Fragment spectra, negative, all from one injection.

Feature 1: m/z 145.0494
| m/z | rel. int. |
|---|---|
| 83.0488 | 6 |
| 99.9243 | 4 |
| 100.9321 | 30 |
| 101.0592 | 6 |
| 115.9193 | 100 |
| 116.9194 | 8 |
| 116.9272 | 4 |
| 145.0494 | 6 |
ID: Reads as inorganic or metal-containing ion. Estimated probability 0.80. The spectrum may be mixed. Elutes at 10.4 min. Collision energy 21.5.

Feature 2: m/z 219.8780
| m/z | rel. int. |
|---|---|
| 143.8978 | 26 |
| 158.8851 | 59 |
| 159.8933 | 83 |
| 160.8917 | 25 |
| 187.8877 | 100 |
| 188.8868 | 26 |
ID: Reads as inorganic or metal-containing ion. Estimated probability 0.80. Elutes at 10.4 min. Collision energy 21.5.

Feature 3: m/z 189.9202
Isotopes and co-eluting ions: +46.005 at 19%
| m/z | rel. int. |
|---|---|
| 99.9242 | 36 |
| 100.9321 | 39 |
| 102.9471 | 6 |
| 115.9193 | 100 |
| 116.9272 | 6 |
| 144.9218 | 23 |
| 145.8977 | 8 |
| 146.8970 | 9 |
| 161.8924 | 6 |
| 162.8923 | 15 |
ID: Reads as inorganic or metal-containing ion. Estimated probability 0.80. Elutes at 10.4 min. Collision energy 21.5.

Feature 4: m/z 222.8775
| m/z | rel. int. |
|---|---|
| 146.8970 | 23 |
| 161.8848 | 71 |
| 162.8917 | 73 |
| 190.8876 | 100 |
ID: Reads as inorganic or metal-containing ion. Estimated probability 0.80. Elutes at 10.4 min. Collision energy 21.5.

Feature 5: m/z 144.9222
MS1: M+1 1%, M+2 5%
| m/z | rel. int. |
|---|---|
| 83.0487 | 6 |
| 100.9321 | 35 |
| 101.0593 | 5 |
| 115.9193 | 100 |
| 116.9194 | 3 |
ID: Reads as inorganic or metal-containing ion. Estimated probability 0.80. Elutes at 10.4 min. Collision energy 21.5.

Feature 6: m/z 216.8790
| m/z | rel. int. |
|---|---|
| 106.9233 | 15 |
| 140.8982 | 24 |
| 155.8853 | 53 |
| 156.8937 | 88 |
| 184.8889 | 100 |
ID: Reads as inorganic or metal-containing ion. Estimated probability 0.80. Elutes at 10.4 min. Collision energy 21.5.

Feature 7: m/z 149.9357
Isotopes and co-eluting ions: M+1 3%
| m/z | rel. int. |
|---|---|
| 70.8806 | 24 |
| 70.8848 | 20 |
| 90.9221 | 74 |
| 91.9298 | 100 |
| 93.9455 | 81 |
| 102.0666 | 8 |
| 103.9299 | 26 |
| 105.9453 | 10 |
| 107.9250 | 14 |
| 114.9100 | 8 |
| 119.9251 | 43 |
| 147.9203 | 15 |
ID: Reads as inorganic or metal-containing ion. Estimated probability 0.80. Elutes at 10.4 min. Collision energy 21.5.

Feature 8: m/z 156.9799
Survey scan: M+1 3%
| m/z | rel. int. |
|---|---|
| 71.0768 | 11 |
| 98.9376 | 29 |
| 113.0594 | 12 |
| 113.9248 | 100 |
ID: Reads as inorganic or metal-containing ion. Estimated probability 0.80. Elutes at 10.4 min. Collision energy 21.5.

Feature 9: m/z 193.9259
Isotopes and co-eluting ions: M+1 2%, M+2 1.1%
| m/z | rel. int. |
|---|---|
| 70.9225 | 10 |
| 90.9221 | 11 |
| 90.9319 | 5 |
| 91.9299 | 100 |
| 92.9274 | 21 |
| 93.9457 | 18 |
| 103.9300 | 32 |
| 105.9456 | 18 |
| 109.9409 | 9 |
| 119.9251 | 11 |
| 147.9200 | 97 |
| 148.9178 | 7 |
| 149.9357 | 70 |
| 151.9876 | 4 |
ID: Reads as inorganic or metal-containing ion. Estimated probability 0.80. Elutes at 10.5 min. Collision energy 21.5.

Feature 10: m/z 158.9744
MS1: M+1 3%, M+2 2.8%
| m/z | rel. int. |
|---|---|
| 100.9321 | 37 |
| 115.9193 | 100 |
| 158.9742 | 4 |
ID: Reads as inorganic or metal-containing ion. Estimated probability 0.80. Elutes at 10.5 min. Collision energy 21.5.

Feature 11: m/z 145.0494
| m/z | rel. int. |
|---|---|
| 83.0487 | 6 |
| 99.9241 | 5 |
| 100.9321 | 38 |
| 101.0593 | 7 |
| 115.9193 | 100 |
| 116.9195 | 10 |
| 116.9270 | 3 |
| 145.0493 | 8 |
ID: Reads as inorganic or metal-containing ion. Estimated probability 0.80. The spectrum may be mixed. Elutes at 10.5 min. Collision energy 21.5.

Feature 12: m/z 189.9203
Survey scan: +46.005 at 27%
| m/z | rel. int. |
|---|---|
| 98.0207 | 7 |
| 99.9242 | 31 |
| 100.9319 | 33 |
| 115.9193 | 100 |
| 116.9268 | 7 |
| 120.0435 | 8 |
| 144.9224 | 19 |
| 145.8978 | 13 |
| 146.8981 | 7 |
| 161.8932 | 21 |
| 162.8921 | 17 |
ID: Reads as inorganic or metal-containing ion. Estimated probability 0.80. Elutes at 10.6 min. Collision energy 21.5.

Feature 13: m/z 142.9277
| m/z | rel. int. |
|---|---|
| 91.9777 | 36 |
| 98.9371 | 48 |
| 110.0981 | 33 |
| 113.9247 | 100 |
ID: Reads as inorganic or metal-containing ion. Estimated probability 0.65. Elutes at 10.6 min. Collision energy 21.5.

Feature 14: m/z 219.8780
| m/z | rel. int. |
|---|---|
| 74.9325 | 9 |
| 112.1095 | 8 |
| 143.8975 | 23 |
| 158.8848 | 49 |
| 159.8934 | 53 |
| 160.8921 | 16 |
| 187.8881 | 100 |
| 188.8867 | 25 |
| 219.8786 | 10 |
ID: Reads as inorganic or metal-containing ion. Estimated probability 0.80. Elutes at 10.6 min. Collision energy 21.5.

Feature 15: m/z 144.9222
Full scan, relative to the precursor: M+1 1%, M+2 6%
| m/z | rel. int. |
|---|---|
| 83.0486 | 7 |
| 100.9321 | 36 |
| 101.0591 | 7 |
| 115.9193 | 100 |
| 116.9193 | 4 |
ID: Reads as inorganic or metal-containing ion. Estimated probability 0.80. Elutes at 10.6 min. Collision energy 21.5.

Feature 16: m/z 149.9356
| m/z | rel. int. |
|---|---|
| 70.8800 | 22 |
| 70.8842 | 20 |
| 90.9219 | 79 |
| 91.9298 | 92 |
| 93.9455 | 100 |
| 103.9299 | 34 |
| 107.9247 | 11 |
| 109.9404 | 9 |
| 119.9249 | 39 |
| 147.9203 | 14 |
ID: Reads as inorganic or metal-containing ion. Estimated probability 0.80. Elutes at 10.6 min. Collision energy 21.5.

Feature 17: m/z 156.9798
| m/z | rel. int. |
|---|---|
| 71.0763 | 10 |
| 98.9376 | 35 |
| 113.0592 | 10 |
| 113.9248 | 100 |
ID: Reads as inorganic or metal-containing ion. Estimated probability 0.80. Elutes at 10.6 min. Collision energy 21.5.

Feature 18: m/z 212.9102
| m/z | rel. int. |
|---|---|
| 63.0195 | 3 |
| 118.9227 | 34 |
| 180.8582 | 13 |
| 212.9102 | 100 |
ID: Reads as inorganic or metal-containing ion. This scan alone may not settle the call. Estimated probability 0.78. Elutes at 10.7 min. Collision energy 21.5.

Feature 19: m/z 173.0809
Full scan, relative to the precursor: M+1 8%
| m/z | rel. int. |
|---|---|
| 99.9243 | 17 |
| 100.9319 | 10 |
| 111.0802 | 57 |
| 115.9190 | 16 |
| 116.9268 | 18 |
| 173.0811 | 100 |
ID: Reads as inorganic or metal-containing ion. This scan alone may not settle the call. Estimated probability 0.78. Elutes at 10.7 min. Collision energy 21.5.

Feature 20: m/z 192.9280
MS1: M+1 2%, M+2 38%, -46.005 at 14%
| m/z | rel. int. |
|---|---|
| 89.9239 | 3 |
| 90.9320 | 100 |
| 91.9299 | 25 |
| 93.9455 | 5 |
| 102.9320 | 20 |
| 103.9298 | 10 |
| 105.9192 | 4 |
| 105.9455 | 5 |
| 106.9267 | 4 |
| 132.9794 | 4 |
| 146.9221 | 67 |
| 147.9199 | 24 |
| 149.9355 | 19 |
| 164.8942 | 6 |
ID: Reads as inorganic or metal-containing ion. Estimated probability 0.80. Elutes at 10.7 min. Collision energy 21.5.

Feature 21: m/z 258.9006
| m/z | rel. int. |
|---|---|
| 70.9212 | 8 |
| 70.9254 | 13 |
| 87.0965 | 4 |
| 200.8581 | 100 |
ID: Reads as inorganic or metal-containing ion. This scan alone may not settle the call. Estimated probability 0.78. Elutes at 10.7 min. Collision energy 21.5.

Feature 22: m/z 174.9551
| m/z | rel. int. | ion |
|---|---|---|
| 70.9214 | 21 |  |
| 146.9599 | 100 | C3ClN2O3- (CO lost) |
| 174.9552 | 24 | C4ClN2O4- precursor |
ID: Ion formula probably C4ClN2O4-. Estimated probability 0.59. Elutes at 10.7 min. Collision energy 21.5.
Chance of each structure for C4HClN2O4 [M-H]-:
- 1-chloro-1,3-diazinane-2,4,5,6-tetrone, O=C1NC(=O)N(Cl)C(=O)C1=O 0.18
- O=C1NC(=O)C(=O)N(Cl)C1=O (in silico) 0.09
- not listed 0.73

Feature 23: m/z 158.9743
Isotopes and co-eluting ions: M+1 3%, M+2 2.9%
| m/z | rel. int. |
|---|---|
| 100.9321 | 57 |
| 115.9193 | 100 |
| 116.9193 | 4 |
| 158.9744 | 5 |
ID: Reads as inorganic or metal-containing ion. Estimated probability 0.80. Elutes at 10.7 min. Collision energy 21.5.

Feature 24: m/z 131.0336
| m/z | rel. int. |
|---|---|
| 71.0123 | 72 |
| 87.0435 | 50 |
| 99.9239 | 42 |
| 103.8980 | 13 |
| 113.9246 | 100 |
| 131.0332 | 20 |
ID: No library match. No formula scored well. Mass differences fit CO2 to 87.0435, C2H4O2 to 71.0123. The spectrum may be mixed. Elutes at 10.7 min. Collision energy 21.5.

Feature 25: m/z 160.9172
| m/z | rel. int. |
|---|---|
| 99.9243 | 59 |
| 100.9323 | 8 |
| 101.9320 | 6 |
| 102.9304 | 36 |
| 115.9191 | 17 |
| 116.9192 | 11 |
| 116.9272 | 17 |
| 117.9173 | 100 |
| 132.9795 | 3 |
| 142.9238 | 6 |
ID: Reads as inorganic or metal-containing ion. Estimated probability 0.80. The spectrum may be mixed. Elutes at 10.7 min. Collision energy 21.5.

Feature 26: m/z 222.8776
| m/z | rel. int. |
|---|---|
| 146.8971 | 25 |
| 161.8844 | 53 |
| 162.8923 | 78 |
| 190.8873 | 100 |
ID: Reads as inorganic or metal-containing ion. Estimated probability 0.80. Elutes at 10.8 min. Collision energy 21.5.

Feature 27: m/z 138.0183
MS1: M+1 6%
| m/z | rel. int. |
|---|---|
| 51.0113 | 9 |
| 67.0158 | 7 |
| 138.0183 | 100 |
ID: Reads as inorganic or metal-containing ion. This scan alone may not settle the call. Estimated probability 0.78. Elutes at 10.8 min. Collision energy 21.5.

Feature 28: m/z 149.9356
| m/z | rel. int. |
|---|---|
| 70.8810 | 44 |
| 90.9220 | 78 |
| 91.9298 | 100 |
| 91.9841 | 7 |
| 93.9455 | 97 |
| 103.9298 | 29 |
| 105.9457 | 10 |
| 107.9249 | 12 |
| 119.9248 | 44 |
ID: Reads as inorganic or metal-containing ion. Estimated probability 0.80. Elutes at 10.8 min. Collision energy 21.5.

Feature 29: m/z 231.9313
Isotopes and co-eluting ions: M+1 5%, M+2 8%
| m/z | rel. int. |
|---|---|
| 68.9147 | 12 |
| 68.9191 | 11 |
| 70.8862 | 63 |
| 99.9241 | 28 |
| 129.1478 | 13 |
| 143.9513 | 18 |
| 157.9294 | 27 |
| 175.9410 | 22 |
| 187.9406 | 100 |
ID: Reads as inorganic or metal-containing ion. Estimated probability 0.80. Elutes at 10.8 min. Collision energy 21.5.

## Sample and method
Organism: Solanum lycopersicum
Mass spectrometer: Thermo Q Exactive Plus Orbitrap
Preparation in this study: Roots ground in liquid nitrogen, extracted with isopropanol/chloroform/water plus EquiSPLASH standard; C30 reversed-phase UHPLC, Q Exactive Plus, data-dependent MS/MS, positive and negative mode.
Sample metadata: strain: Moneymaker; material: roots; treatment: hypoxia (48 h waterlogging); method: C30 reversed phase, negative mode; extract: isopropanol/chloroform/methanol lipid extraction
Project: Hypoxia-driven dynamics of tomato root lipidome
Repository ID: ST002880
